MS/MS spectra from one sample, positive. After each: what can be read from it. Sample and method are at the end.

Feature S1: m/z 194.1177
89.0602(114) 93.0712(26) 107.0507(44) 113.9640(31) 133.0861(35) 135.0441(524)(C8H7O2+ (loss of C3H9N)) 136.0474(49) 137.0979(33) 149.0235(35) 194.1176(999)(C11H16NO2+ precursor)
Call: Composition C11H16NO2+; not identified further. This scan alone may not settle the call. Eluted at 3.0 min.

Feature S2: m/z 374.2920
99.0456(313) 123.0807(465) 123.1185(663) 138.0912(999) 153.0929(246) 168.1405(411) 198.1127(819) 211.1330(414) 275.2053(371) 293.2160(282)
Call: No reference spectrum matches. Formula: undetermined. Low-mass fragments fit 138.0912 C8H12NO+, 123.0807 C8H11O+. Eluted at 3.0 min.

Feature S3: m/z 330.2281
81.0705(233)(C6H9+) 86.0606(160)(C4H8NO+) 102.0917(233)(C5H12NO+) 123.1170(999) 129.0547(157)(C6H9O3+) 138.0914(291)(C8H12NO+ (loss of C9H20O4)) 142.1227(411)(C8H16NO+ (loss of C9H16O4)) 168.1382(223)(C10H18NO+ (loss of C7H14O4)) 174.1491(128)(C9H20NO2+ (loss of C8H12O3)) 330.2269(299)(C17H32NO5+ precursor)
Call: Ion formula probably C17H32NO5+. This scan alone may not settle the call. Eluted at 3.0 min.

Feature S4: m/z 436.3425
89.0612(213) 97.0659(59)(C6H9O+) 99.0456(53) 102.0929(81) 123.0816(55)(C8H11O+) 133.0871(73) 145.0509(45) 149.0234(999)(C8H5O3+) 167.0364(185) 199.1269(46)
Call: Composition C26H46NO4+; not identified further. This scan alone may not settle the call. Eluted at 3.1 min.
Ranked candidates for C26H42O4 [M+NH4]+: Dinonyl phthalate, CCCCCCCCCOC(=O)c1ccccc1C(=O)OCCCCCCCCC 23%; 2-octadecoxycarbonylbenzoic acid, CCCCCCCCCCCCCCCCCCOC(=O)c1ccccc1C(=O)O 6%; 2-(16-methylheptadecan-7-yloxycarbonyl)benzoic acid, CCCCCCC(CCCCCCCCC(C)C)OC(=O)c1ccccc1C(=O)O 5%; Octyl decyl phthalate, CCCCCCCCCCOC(=O)c1ccccc1C(=O)OCCCCCCCC 4%; 2-(11-methylheptadecoxycarbonyl)benzoic acid, CCCCCCC(C)CCCCCCCCCCOC(=O)c1ccccc1C(=O)O 3%; not listed 59%

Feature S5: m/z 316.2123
81.0713(74) 84.0822(55) 97.0655(67)(C6H9O+) 102.0918(999)(C5H12NO+) 103.0962(52) 115.0408(65) 123.0822(43) 123.1170(284) 216.1228(122)(C10H18NO4+ (loss of C6H12O)) 316.2114(665)(C16H30NO5+ precursor)
Call: Ion formula probably C16H30NO5+. This scan alone may not settle the call. Eluted at 3.1 min.

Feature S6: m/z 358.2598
81.0705(52)(C6H9+) 84.0814(44)(C5H10N+) 101.0238(46)(C4H5O3+) 102.0918(999)(C5H12NO+) 103.0951(60) 123.1171(188) 128.1071(43)(C7H14NO+) 358.2587(449)(C19H36NO5+ precursor)
Call: Ion formula probably C19H36NO5+. Eluted at 3.1 min.
Ranked candidates for C19H35NO5 [M+H]+: CCCCOC(=O)CCC(=O)OC1CC(C)(C)N(CCO)C(C)(C)C1 (in silico) 12%; not listed 88%

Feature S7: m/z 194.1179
89.0603(98) 107.0508(29) 113.9653(25) 135.0442(423)(C8H7O2+ (loss of C3H9N)) 135.1171(30)(C10H15+ (loss of CHNO2)) 136.0476(43) 137.0964(42)(C9H13O+ (loss of C2H3NO)) 138.0550(84)(C7H8NO2+ (loss of C4H8)) 148.1122(43)(C10H14N+ (loss of CH2O2)) 194.1176(999)(C11H16NO2+ precursor)
Call: C11H16NO2+; most likely C11H15NO2 as [M+H]+. No structure assigned. Eluted at 3.1 min.

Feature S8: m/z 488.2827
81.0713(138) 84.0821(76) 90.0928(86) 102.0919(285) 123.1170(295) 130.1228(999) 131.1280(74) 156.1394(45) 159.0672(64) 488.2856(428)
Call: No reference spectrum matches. Formula: undetermined. Low-mass fragments fit 159.0672 C8H7N4+, 130.1228 C7H16NO+, 102.0919 C5H12NO+. Eluted at 3.1 min.

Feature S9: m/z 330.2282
102.0918(743)(C5H12NO+) 115.0393(963)(C5H7O3+) 118.0865(999)(C5H12NO2+) 123.1170(437) 124.1123(942)(C8H14N+) 142.1227(372)(C8H16NO+ (loss of C9H16O4)) 149.0617(516) 198.1125(776)(C10H16NO3+ (loss of C7H16O2)) 216.1230(488)(C10H18NO4+ (loss of C7H14O)) 330.2276(719)(C17H32NO5+ precursor)
Call: Ion formula probably C17H32NO5+. This scan alone may not settle the call. Eluted at 3.1 min.

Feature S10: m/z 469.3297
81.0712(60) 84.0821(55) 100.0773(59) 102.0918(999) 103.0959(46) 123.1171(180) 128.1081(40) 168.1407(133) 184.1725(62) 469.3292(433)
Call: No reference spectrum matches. Formula: undetermined. Low-mass fragments fit 102.0918 C5H12NO+. Eluted at 3.2 min.

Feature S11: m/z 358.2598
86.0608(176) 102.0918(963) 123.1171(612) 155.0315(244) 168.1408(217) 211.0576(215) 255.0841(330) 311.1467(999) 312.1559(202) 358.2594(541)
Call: Ion formula probably C19H36NO5+. This scan alone may not settle the call. Eluted at 3.2 min.

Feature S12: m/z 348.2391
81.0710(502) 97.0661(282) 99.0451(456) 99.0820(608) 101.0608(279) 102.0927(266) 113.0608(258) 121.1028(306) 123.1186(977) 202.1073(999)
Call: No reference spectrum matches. Formula: undetermined. Eluted at 3.2 min.

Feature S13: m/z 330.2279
81.0714(244) 97.0663(213) 102.0917(999)(C5H12NO+) 123.0818(242) 123.1170(746) 124.0886(247) 149.0598(833)(C9H9O2+ (loss of C8H23NO3)) 154.0884(303) 207.1274(238) 330.2269(672)(C17H32NO5+ precursor)
Call: Ion formula probably C17H32NO5+. This scan alone may not settle the call. Eluted at 3.2 min.

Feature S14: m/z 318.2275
83.0498(216)(C5H7O+) 95.0860(330)(C7H11+) 97.0652(541)(C6H9O+) 99.0445(999)(C5H7O2+) 99.0809(230)(C6H11O+) 101.0600(294)(C5H9O2+) 115.0395(289)(C5H7O3+) 115.0756(222)(C6H11O2+) 123.0805(577)(C8H11O+ (loss of C8H21NO4)) 137.0962(245)(C9H13O+ (loss of C7H19NO4))
Call: C16H32NO5+; most likely C16H31NO5 as [M+H]+. No structure assigned. This scan alone may not settle the call. Eluted at 3.3 min.

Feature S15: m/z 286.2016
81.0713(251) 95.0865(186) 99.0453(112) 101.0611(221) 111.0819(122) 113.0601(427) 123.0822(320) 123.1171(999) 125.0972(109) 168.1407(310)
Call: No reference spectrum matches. Formula: undetermined. Low-mass fragments fit 113.0601 C6H9O2+. Eluted at 3.3 min.

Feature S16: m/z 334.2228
81.0714(176) 85.0663(208) 95.0862(338)(C7H11+) 97.0653(543)(C6H9O+) 99.0456(352) 101.0604(331)(C5H9O2+) 111.0820(213) 113.0602(999)(C6H9O2+) 115.0406(188) 123.0821(263)
Call: Ion formula probably C16H32NO6+. This scan alone may not settle the call. Eluted at 3.3 min.

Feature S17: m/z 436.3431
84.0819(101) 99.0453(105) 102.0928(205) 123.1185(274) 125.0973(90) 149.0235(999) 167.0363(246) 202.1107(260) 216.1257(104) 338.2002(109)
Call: Ion formula probably C26H46NO4+. Eluted at 3.4 min.

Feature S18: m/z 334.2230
85.0654(276)(C5H9O+) 95.0860(314)(C7H11+) 97.0653(480)(C6H9O+) 99.0456(165) 101.0603(274)(C5H9O2+) 113.0600(999)(C6H9O2+) 123.0822(171) 125.0962(175)(C8H13O+) 131.0719(161) 334.2217(190)(C16H32NO6+ precursor)
Call: Ion formula probably C16H32NO6+. Another ion of the same compound would help confirm this. Eluted at 3.4 min.

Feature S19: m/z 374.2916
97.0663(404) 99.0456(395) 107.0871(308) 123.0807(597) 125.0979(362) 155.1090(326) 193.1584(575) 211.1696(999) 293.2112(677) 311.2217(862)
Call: Ion formula probably C20H40NO5+. This scan alone may not settle the call. Eluted at 3.4 min.

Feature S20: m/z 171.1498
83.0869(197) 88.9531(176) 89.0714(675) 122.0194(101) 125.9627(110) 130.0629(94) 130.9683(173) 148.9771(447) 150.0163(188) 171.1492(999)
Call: Ion formula probably C9H19N2O+. This scan alone may not settle the call. Eluted at 3.4 min.

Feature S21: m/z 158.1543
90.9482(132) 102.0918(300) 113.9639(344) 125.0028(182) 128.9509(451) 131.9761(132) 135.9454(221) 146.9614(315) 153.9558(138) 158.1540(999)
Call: Ion formula probably C9H20NO+. Some main peaks are unassigned, so the spectrum may be mixed. Eluted at 3.4 min.

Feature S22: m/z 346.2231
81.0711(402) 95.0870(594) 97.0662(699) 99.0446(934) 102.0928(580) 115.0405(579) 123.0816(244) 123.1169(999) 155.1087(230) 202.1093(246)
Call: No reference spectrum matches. Formula: undetermined. Low-mass fragments fit 99.0446 C5H7O2+. Eluted at 3.6 min.

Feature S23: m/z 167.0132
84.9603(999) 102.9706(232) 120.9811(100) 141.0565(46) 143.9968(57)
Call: Likely inorganic or metal-containing ion. Eluted at 3.6 min.

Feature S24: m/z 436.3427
81.0710(49)(C6H9+) 95.0865(56)(C7H11+) 99.0447(53)(C5H7O2+) 102.0925(46) 113.0612(52) 149.0234(999)(C8H5O3+) 167.0357(149) 202.1097(75) 338.2366(134) 370.2192(45)
Call: Composition C26H46NO4+; not identified further. Likely class: Benzene and substituted derivatives. This scan alone may not settle the call. Eluted at 3.6 min.
Ranked candidates for C26H42O4 [M+NH4]+: Dinonyl phthalate, CCCCCCCCCOC(=O)c1ccccc1C(=O)OCCCCCCCCC 22%; 2-octadecoxycarbonylbenzoic acid, CCCCCCCCCCCCCCCCCCOC(=O)c1ccccc1C(=O)O 6%; Octyl decyl phthalate, CCCCCCCCCCOC(=O)c1ccccc1C(=O)OCCCCCCCC 4%; not listed 68%

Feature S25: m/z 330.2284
81.0713(364) 102.0918(483) 111.0452(208)(C6H7O2+) 123.0821(270) 123.1170(979) 124.0885(238) 149.0598(999)(C9H9O2+ (loss of C8H23NO3)) 165.1158(289)(C10H15NO+•) 207.1263(222) 330.2328(368)
Call: Ion formula probably C17H32NO5+. This scan alone may not settle the call. Eluted at 3.6 min.

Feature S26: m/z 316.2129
81.0713(99) 99.0456(94) 102.0918(999) 123.1186(297) 212.2012(563)(C13H26NO+ (loss of C3H4O4)) 213.2042(145) 225.0434(445) 243.0580(318) 271.0533(91) 316.2119(684)(C16H30NO5+ precursor)
Call: Ion formula probably C16H30NO5+. Eluted at 3.7 min.

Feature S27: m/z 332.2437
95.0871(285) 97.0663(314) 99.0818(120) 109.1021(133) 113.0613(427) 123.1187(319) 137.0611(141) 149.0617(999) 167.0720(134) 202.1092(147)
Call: Ion formula probably C17H34NO5+. This scan alone may not settle the call. Some main peaks are unassigned, so the spectrum may be mixed. Eluted at 3.7 min.

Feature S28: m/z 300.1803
81.0713(102) 83.0505(88) 86.0607(441)(C4H8NO+) 95.0870(82) 97.0662(103) 102.0918(148)(C5H12NO+ (loss of C10H14O4)) 123.0821(90) 123.1171(999) 124.1221(107) 168.1382(332)(C10H18NO+ (loss of C5H8O4))
Call: Ion formula probably C15H26NO5+. This scan alone may not settle the call. Eluted at 3.7 min.

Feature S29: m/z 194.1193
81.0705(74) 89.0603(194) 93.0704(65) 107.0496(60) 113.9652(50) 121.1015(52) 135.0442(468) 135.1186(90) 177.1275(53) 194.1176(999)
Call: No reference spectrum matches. Formula: undetermined. Low-mass fragments fit 121.1015 C9H13+, 107.0496 C7H7O+, 93.0704 C7H9+, 89.0603 C4H9O2+, 81.0705 C6H9+. Eluted at 3.8 min.

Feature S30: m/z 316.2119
81.0714(138) 95.0870(51) 102.0918(999)(C5H12NO+) 109.1026(44) 111.0816(42)(C7H11O+) 123.1185(316) 149.0613(95) 202.1096(49) 216.1263(103) 316.2124(614)(C16H30NO5+ precursor)
Call: C16H30NO5+; most likely C16H29NO5 as [M+H]+. No structure assigned. This scan alone may not settle the call. Eluted at 3.9 min.

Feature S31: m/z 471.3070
81.0705(43)(C6H9+) 84.0814(47)(C5H10N+) 102.0918(999)(C5H12NO+) 103.0950(58) 123.1170(163) 128.1071(47)(C7H14NO+) 184.1696(41)(C11H22NO+) 471.3064(375)(C24H43N2O7+ precursor)
Call: Ion formula probably C24H43N2O7+. Eluted at 3.9 min.

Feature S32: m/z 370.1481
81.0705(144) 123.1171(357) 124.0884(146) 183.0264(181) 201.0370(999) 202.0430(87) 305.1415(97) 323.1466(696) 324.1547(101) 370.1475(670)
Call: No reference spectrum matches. Tentative formulas, best first: C21H24NO3S+ (69% of fragment height). Low-mass fragments fit 81.0705 C6H9+. Eluted at 3.9 min.

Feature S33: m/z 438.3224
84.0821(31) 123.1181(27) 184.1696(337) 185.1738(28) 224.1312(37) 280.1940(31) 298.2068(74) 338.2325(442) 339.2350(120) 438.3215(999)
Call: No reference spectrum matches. Tentative formulas, best first: C25H44NO5+ (33% of fragment height). Eluted at 3.9 min.

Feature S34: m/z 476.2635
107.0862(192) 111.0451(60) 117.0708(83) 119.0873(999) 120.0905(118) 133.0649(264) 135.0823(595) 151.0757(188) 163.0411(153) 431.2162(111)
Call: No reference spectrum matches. Formula: undetermined. Low-mass fragments fit 107.0862 C8H11+. Eluted at 3.9 min.

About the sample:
Listed for the study as a whole: Homo sapiens, environmental samples
MS platform: Orbitrap (Q-Exactive)
Study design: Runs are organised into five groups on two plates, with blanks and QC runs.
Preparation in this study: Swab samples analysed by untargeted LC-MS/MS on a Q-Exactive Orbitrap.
Run details: material: swab
Repository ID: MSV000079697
